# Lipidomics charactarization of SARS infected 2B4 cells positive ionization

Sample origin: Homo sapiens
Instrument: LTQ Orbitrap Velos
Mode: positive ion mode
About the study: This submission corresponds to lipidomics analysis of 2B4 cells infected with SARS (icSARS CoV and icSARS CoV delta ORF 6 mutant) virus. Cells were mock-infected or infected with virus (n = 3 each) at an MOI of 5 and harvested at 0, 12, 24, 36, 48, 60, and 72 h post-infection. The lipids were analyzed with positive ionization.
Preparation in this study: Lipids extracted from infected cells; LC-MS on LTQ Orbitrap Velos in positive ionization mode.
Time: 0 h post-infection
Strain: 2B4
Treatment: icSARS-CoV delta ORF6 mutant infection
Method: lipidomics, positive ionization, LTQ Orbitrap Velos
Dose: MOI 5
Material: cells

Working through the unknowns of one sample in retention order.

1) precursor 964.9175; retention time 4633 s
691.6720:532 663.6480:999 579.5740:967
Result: Composition C61H122NO6+; not identified further. A better scan would help confirm this.

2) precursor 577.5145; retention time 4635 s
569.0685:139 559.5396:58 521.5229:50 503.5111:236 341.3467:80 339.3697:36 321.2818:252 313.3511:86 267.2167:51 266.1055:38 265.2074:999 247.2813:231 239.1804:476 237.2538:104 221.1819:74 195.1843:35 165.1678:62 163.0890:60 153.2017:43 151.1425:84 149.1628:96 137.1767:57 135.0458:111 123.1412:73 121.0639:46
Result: Composition C37H69O4+; not identified further. A better scan would help confirm this.

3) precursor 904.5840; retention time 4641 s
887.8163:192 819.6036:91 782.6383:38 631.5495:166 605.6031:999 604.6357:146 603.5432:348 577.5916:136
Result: Ion formula probably C47H87NO13P+.
